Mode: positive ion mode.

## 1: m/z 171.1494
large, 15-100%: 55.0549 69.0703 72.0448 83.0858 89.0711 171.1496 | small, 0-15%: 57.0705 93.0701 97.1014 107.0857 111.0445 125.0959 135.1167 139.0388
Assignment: [M+H]+ of C9H18N2O; best candidate, uncertain: 3-Cyclohexyl-1,1-dimethylurea, CN(C)C(=O)NC1CCCCC1. (p = 0.59). RT 0.1 min.
Candidates for C9H18N2O [M+H]+, with the chance of each: 3-Cyclohexyl-1,1-dimethylurea, CN(C)C(=O)NC1CCCCC1 (0.59); none of these (0.41)
Peak formulas, by exact mass: 55.0549 = C4H7+; 57.0705 = C4H9+; 69.0703 = C5H9+; 72.0448 = C3H6NO+ (loss of C6H13N); 83.0858 = C6H11+ (loss of C3H8N2O); 89.0711 = C3H9N2O+ (loss of C6H10); 93.0701 = C7H9+ (loss of C2H10N2O); 97.1014 = C7H13+ (loss of C2H6N2O); 107.0857 = C8H11+ (loss of CH8N2O); 125.0959 = C8H13O+ (loss of CH6N2); 171.1496 = C9H19N2O+ (precursor)

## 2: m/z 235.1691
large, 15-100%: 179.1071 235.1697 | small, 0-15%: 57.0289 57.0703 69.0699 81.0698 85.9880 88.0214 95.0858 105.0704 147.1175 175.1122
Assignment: Likely 3,5-Ditert-butyl-4-hydroxybenzaldehyde, CC(C)(C)c1cc(C=O)cc(C(C)(C)C)c1O or a close isomer (C15H22O2, [M+H]+). (p = 0.79). RT 0.1 min.
Candidates for C15H22O2 [M+H]+, with the chance of each: 3,5-Ditert-butyl-4-hydroxybenzaldehyde, CC(C)(C)c1cc(C=O)cc(C(C)(C)C)c1O (0.48); 3,5-Di-tert-butylsalicylaldehyde, CC(C)(C)c1cc(C=O)c(O)c(C(C)(C)C)c1 (0.09); none of these (0.43)
Peak formulas, by exact mass: 57.0703 = C4H9+; 69.0699 = C5H9+; 81.0698 = C6H9+; 95.0858 = C7H11+; 105.0704 = C8H9+; 147.1175 = C11H15+ (loss of C4H8O2); 175.1122 = C12H15O+ (loss of C3H8O); 179.1071 = C11H15O2+ (loss of C4H8); 235.1697 = C15H23O2+ (precursor)

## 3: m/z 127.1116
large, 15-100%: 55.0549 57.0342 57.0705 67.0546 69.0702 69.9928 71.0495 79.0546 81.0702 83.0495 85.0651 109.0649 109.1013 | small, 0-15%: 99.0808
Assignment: Ion C8H15O+, likely [M+H]+ of C8H14O; structure open. (p = 0.93). RT 0.1 min.
Peak formulas, by exact mass: 55.0549 = C4H7+ (loss of C4H8O); 57.0342 = C3H5O+ (loss of C5H10); 57.0705 = C4H9+ (loss of C4H6O); 67.0546 = C5H7+ (loss of C3H8O); 69.0702 = C5H9+ (loss of C3H6O); 71.0495 = C4H7O+ (loss of C4H8); 79.0546 = C6H7+ (loss of C2H8O); 81.0702 = C6H9+ (loss of C2H6O); 83.0495 = C5H7O+ (loss of C3H8); 85.0651 = C5H9O+ (loss of C3H6); 99.0808 = C6H11O+ (loss of C2H4); 109.1013 = C8H13+ (loss of H2O)

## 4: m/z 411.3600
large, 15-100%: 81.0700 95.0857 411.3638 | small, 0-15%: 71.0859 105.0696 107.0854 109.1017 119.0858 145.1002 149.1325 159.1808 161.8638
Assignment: Ion C29H47O+, likely [M+H]+ of C29H46O; structure open. A better scan would help confirm this. (p = 0.81). RT 0.1 min.
Candidates for C29H46O [M+H]+, with the chance of each: 4,4-Dimethylcholesta-8,14,24-trienol, CC(C)=CCCC(C)C1CC=C2C3=C(CCC21C)C1(C)CCC(O)C(C)(C)C1CC3 (0.43); Calysterol, CC(C)C1=C(CC(C)C2CCC3C4CC=C5CC(O)CCC5(C)C4CCC23C)C1C (0.10); C=C1C(=O)CC2CCC3(C)C4CCC5(C)C(C(C)CCCC(C)C)CCC5C4CC123 (0.05); CC1=C(C(C)C)C1CC(C)C1CCC2C3CC=C4CC(O)CCC4(C)C3CCC12C (0.05); CC(CC1=CCCCCC1)C1CCC2C3CC=C4CC(O)CCC4(C)C3CCC12C (0.03); none of these (0.34)
Peak formulas, by exact mass: 71.0859 = C5H11+; 81.0700 = C6H9+; 95.0857 = C7H11+; 105.0696 = C8H9+; 107.0854 = C8H11+; 109.1017 = C8H13+; 119.0858 = C9H11+; 149.1325 = C11H17+; 411.3638 = C29H47O+ (precursor)

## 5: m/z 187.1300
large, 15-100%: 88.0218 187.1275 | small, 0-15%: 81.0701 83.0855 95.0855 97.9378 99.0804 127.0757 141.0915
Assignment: Low-mass fragments fit 141.0915 C8H13O2+, 127.0757 C7H11O2+. RT 0.1 min.

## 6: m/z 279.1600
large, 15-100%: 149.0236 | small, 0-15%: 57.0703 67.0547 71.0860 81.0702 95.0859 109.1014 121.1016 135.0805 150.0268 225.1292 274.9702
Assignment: Ion C16H23O4+, likely [M+H]+ of C16H22O4; structure open. Class: Benzene and substituted derivatives. (p = 0.98). RT 0.1 min.
Candidates for C16H22O4 [M+H]+, with the chance of each: Dibutyl phthalate, CCCCOC(=O)c1ccccc1C(=O)OCCCC (0.30); Diisobutyl phthalate, CC(C)COC(=O)c1ccccc1C(=O)OCC(C)C (0.08); none of these (0.62)
Peak formulas, by exact mass: 57.0703 = C4H9+; 67.0547 = C5H7+; 71.0860 = C5H11+; 81.0702 = C6H9+; 95.0859 = C7H11+; 109.1014 = C8H13+; 135.0805 = C9H11O+; 149.0236 = C8H5O3+

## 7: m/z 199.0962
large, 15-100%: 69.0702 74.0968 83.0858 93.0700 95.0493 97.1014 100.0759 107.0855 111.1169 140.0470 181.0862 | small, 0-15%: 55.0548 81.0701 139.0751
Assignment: Ion C10H15O4+, likely [M+H]+ of C10H14O4; structure open. (p = 0.92). RT 0.2 min.
Peak formulas, by exact mass: 55.0548 = C4H7+; 69.0702 = C5H9+; 81.0701 = C6H9+; 83.0858 = C6H11+; 93.0700 = C7H9+; 95.0493 = C6H7O+; 97.1014 = C7H13+; 107.0855 = C8H11+ (loss of C2H4O4); 111.1169 = C8H15+ (loss of C2O4); 139.0751 = C8H11O2+ (loss of C2H4O2); 140.0470 = C7H8O3+•; 181.0862 = C10H13O3+ (loss of H2O)

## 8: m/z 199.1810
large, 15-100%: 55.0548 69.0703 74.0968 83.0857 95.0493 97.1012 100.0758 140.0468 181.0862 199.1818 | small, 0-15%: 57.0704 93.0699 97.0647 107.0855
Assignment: Ion C11H23N2O+, likely [M+H]+ of C11H22N2O; structure open. (p = 0.78). RT 0.2 min.
Peak formulas, by exact mass: 55.0548 = C4H7+; 57.0704 = C4H9+; 69.0703 = C5H9+; 74.0968 = C4H12N+; 83.0857 = C6H11+; 93.0699 = C7H9+; 95.0493 = C6H7O+; 97.0647 = C6H9O+; 97.1012 = C7H13+; 100.0758 = C5H10NO+ (loss of C6H13N); 107.0855 = C8H11+ (loss of C3H12N2O); 199.1818 = C11H23N2O+ (precursor)

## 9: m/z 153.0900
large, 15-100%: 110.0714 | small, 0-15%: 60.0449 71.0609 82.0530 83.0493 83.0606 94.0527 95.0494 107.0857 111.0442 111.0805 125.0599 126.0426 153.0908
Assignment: Ion C9H13O2+, likely [M+H]+ of C9H12O2; structure open. RT 0.2 min.

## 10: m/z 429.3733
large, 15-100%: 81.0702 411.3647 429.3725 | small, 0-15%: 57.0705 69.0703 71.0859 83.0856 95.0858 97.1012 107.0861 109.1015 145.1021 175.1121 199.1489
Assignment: [M+H]+ of C29H48O2; a weak lead is CCC(CCC(C)C1CCC2C3C(=O)C=C4CC(O)CCC4(C)C3CCC12C)C(C)C or something close to it. Class: Steroids and steroid derivatives. (p = 0.50). RT 0.2 min.
Candidates for C29H48O2 [M+H]+, with the chance of each: CCC(CCC(C)C1CCC2C3C(=O)C=C4CC(O)CCC4(C)C3CCC12C)C(C)C (0.27); Stigmastane-3,6-dione, CCC(CCC(C)C1CCC2C3CC(=O)C4CC(=O)CCC4(C)C3CCC12C)C(C)C (0.08); CCC(CCC(C)C1CCC2C3C(C=O)=C4CC(O)CCC4(C)C3CCC12C)C(C)C (0.04); CCC(CCC(C)C1CCC2C3C(=O)C(=O)C4CCCCC4(C)C3CCC12C)C(C)C (0.03); none of these (0.58)
Peak formulas, by exact mass: 57.0705 = C4H9+; 69.0703 = C5H9+; 71.0859 = C5H11+; 81.0702 = C6H9+; 83.0856 = C6H11+; 95.0858 = C7H11+; 97.1012 = C7H13+; 107.0861 = C8H11+; 109.1015 = C8H13+; 145.1021 = C11H13+; 175.1121 = C12H15O+; 199.1489 = C15H19+; 411.3647 = C29H47O+ (loss of H2O); 429.3725 = C29H49O2+ (precursor)

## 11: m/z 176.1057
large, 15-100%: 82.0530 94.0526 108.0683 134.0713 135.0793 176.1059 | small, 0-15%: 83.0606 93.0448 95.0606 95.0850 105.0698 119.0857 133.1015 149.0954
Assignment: Ion formula probably C9H15NNaO+. Another ion of the same compound would help confirm this. RT 0.3 min.

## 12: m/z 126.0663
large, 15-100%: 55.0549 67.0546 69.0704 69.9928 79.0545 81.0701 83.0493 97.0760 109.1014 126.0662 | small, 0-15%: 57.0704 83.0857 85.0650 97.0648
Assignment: Ion formula C5H8N3O+; adduct and structure open. A better scan would help confirm this. RT 0.3 min.

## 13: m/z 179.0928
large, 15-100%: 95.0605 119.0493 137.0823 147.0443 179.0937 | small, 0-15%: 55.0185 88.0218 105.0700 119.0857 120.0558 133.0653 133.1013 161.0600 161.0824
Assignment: Ion C8H11N4O+, likely [M+H]+ of C8H10N4O; structure open. A better scan would help confirm this. (p = 0.77). RT 0.3 min.
Peak formulas, by exact mass: 55.0185 = C3H3O+; 95.0605 = C5H7N2+ (loss of C3H4N2O); 120.0558 = C6H6N3+ (loss of C2H5NO); 137.0823 = C6H9N4+ (loss of C2H2O); 161.0824 = C8H9N4+ (loss of H2O); 179.0937 = C8H11N4O+ (precursor)

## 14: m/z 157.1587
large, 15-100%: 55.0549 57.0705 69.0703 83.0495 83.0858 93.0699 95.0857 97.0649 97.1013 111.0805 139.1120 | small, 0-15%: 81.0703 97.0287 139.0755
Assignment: Ion C10H21O+, likely [M+H]+ of C10H20O; structure open. (p = 1.00). RT 0.3 min.
Peak formulas, by exact mass: 55.0549 = C4H7+; 57.0705 = C4H9+; 69.0703 = C5H9+ (loss of C5H12O); 81.0703 = C6H9+ (loss of C4H12O); 83.0858 = C6H11+ (loss of C4H10O); 95.0857 = C7H11+ (loss of C3H10O); 97.1013 = C7H13+ (loss of C3H8O)

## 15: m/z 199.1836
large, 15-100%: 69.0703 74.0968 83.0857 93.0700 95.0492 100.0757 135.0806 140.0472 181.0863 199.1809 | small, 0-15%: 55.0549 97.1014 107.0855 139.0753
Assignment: No confident match or formula. RT 0.4 min.

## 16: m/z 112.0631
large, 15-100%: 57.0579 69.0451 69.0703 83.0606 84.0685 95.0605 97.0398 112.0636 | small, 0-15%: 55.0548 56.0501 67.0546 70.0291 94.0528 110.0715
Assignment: Neutral losses: CO to 84.0685. Low-mass fragments fit 97.0398 C4H5N2O+, 95.0605 C5H7N2+, 83.0606 C4H7N2+, 69.0451 C3H5N2+, 67.0546 C5H7+, 56.0501 C3H6N+, 55.0548 C4H7+. RT 0.4 min.

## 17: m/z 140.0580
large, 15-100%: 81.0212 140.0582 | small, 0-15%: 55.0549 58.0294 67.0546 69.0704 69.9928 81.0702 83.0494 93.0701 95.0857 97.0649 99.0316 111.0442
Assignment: Low-mass fragments fit 83.0494 C5H7O+, 67.0546 C5H7+. RT 0.4 min.

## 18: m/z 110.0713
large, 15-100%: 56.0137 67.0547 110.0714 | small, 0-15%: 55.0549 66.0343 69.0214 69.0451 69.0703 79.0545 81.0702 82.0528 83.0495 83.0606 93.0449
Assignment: Ion C5H8N3+, likely [M+H]+ of C5H7N3; structure open. RT 0.5 min.

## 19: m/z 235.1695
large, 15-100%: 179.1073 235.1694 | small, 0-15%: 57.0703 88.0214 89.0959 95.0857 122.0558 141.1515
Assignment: [M+H]+ of C15H22O2; a weak lead is 3,5-Ditert-butyl-4-hydroxybenzaldehyde, CC(C)(C)c1cc(C=O)cc(C(C)(C)C)c1O or something close to it. (p = 0.56). RT 0.5 min.
Candidates for C15H22O2 [M+H]+, with the chance of each: 3,5-Ditert-butyl-4-hydroxybenzaldehyde, CC(C)(C)c1cc(C=O)cc(C(C)(C)C)c1O (0.42); 3,5-Di-tert-butylsalicylaldehyde, CC(C)(C)c1cc(C=O)c(O)c(C(C)(C)C)c1 (0.06); none of these (0.52)
Peak formulas, by exact mass: 57.0703 = C4H9+; 89.0959 = C5H13O+; 95.0857 = C7H11+; 179.1073 = C11H15O2+ (loss of C4H8); 235.1694 = C15H23O2+ (precursor)

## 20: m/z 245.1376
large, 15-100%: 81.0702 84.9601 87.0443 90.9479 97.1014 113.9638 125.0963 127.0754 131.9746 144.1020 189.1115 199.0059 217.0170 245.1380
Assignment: Low-mass fragments fit 97.1014 C7H13+, 87.0443 C4H7O2+, 81.0702 C6H9+. RT 0.5 min.

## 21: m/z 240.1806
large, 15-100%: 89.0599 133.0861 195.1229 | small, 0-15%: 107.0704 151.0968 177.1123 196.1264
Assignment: [M+NH4]+ of C10H22O5, probably 3,6,9,12-Tetraoxatetradecan-1-ol, CCOCCOCCOCCOCCO. Class: Organooxygen compounds. (p = 0.73). RT 0.6 min.
Candidates for C10H22O5 [M+NH4]+, with the chance of each: 3,6,9,12-Tetraoxatetradecan-1-ol, CCOCCOCCOCCOCCO (0.73); none of these (0.27)
Peak formulas, by exact mass: 89.0599 = C4H9O2+; 107.0704 = C4H11O3+ (piece *OCCOCCO); 151.0968 = C6H15O4+ (piece *OCCOCCOCCO); 177.1123 = C8H17O4+ (loss of C2H9NO); 195.1229 = C8H19O5+ (loss of C2H7N)

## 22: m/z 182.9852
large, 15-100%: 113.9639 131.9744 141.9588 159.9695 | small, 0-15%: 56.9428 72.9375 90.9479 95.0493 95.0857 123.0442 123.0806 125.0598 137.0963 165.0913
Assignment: Reads as inorganic or metal-containing ion. (p = 0.80). RT 0.6 min.

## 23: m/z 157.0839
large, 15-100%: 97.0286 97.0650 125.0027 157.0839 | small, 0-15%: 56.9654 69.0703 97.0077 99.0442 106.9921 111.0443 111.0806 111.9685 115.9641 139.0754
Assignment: Ion formula probably C6H14NaO3+. RT 0.6 min.

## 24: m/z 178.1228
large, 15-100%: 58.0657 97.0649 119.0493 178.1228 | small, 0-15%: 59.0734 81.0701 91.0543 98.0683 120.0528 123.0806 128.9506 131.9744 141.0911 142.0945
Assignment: [M]+ of C11H16NO; best candidate, uncertain: trimethyl(phenacyl)azanium, C[N+](C)(C)CC(=O)c1ccccc1. (p = 0.69). RT 0.6 min.
Candidates for C11H16NO [M]+, with the chance of each: trimethyl(phenacyl)azanium, C[N+](C)(C)CC(=O)c1ccccc1 (0.69); none of these (0.31)
Peak formulas, by exact mass: 58.0657 = C3H8N+; 91.0543 = C7H7+ (loss of C4H9NO); 97.0649 = C6H9O+ (loss of C5H7N); 119.0493 = C8H7O+ (loss of C3H9N); 178.1228 = C11H16NO+ (precursor)

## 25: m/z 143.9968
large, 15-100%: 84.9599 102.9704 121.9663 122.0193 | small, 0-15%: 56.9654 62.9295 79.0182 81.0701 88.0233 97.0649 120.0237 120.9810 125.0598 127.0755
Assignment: Reads as inorganic or metal-containing ion. (p = 0.80). RT 0.6 min.

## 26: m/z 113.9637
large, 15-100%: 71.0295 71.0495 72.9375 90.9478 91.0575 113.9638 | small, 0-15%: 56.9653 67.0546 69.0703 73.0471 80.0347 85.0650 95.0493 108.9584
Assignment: No confident match or formula. RT 0.6 min.

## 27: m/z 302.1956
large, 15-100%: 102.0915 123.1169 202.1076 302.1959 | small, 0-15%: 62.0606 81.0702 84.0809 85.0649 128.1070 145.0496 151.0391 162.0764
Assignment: [M+H]+ of C15H27NO5; a weak lead is CC1(C)CC(OC(=O)CCC(=O)O)CC(C)(C)N1CCO or something close to it. (p = 0.51). RT 0.6 min.
Candidates for C15H27NO5 [M+H]+, with the chance of each: CC1(C)CC(O)CC(C)(C)N1CCOC(=O)CCC(=O)O (0.30); CC1(C)CC(OC(=O)CCC(=O)O)CC(C)(C)N1CCO (0.30); none of these (0.40)
Peak formulas, by exact mass: 62.0606 = C2H8NO+; 81.0702 = C6H9+; 102.0915 = C5H12NO+; 123.1169 = C9H15+; 145.0496 = C6H9O4+; 162.0764 = C6H12NO4+; 202.1076 = C9H16NO4+; 302.1959 = C15H28NO5+ (precursor)

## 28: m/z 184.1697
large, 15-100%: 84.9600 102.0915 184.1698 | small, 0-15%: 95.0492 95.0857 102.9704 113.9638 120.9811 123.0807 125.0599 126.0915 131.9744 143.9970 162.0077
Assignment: Ion C11H22NO+, likely [M+H]+ of C11H21NO; structure open. (p = 0.72). RT 0.6 min.
Peak formulas, by exact mass: 102.0915 = C5H12NO+ (loss of C6H10); 126.0915 = C7H12NO+ (loss of C4H10); 184.1698 = C11H22NO+ (precursor)

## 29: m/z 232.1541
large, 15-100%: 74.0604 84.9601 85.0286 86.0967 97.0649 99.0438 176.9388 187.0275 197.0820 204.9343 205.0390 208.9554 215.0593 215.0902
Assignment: Ion formula probably C11H22NO4+. RT 0.7 min.

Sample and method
Organism: Homo sapiens
Instrument: Q Exactive
Preparation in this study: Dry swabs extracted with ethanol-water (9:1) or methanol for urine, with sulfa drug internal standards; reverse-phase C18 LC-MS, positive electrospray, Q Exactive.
Clinical group: healthy
Material: arm skin
Method: C18 positive ESI, Q Exactive
Extract: ethanol-water (9:1)
Dataset: Amerindians UrbanizationGradient
MassIVE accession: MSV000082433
